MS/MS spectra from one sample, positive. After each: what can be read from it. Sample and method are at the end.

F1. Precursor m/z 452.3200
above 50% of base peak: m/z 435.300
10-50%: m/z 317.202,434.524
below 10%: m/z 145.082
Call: Composition C22H46NO8+; not identified further. A better scan would help confirm this. Much of the strong signal is not assigned to this ion. Eluted at 302 s.

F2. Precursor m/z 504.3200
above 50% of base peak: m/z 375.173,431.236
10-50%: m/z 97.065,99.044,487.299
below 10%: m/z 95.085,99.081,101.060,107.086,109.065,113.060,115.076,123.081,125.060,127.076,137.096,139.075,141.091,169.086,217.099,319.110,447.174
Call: Small ions: 123.081 C8H11O+, 115.076 C6H11O2+, 113.060 C6H9O2+, 99.044 C5H7O2+, 97.065 C6H9O+. Eluted at 302 s.

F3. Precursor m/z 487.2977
above 50% of base peak: m/z 375.173 [C21H28O4P+]
10-50%: m/z 319.110 [C17H20O4P+],431.236 [C25H36O4P+]
Call: Tentatively CC(C)(C)c1cc2c(c(C(C)(C)C)c1)OP(=O)(O)Oc1c(cc(C(C)(C)C)cc1C(C)(C)C)C2 (C29H43O4P, [M+H]+). Likely class: Organic phosphoric acids and derivatives. Eluted at 304 s.
Candidates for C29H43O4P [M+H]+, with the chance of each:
- CC(C)(C)c1cc2c(c(C(C)(C)C)c1)OP(=O)(O)Oc1c(cc(C(C)(C)C)cc1C(C)(C)C)C2 54%
- CC(C)(C)c1ccc2c(C(C)(C)C)c1Cc1c(C(C)(C)C)ccc(c1C(C)(C)C)OP(=O)(O)O2 4%
- COP1(=O)Oc2c(cc(C(C)(C)C)cc2C(C)(C)C)-c2cc(C(C)(C)C)cc(C(C)(C)C)c2O1 4%
- CC(C)(C)c1cc2c(c(C(C)(C)C)c1)Cc1c(cc(C(C)(C)C)cc1C(C)(C)C)OP(=O)(O)O2 4%
- none of these 34%

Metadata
Mass spectrometer: LTQ Velos ETD
Method: LC-MS/MS lipidomics positive mode
Run type: pooled QC
Dataset: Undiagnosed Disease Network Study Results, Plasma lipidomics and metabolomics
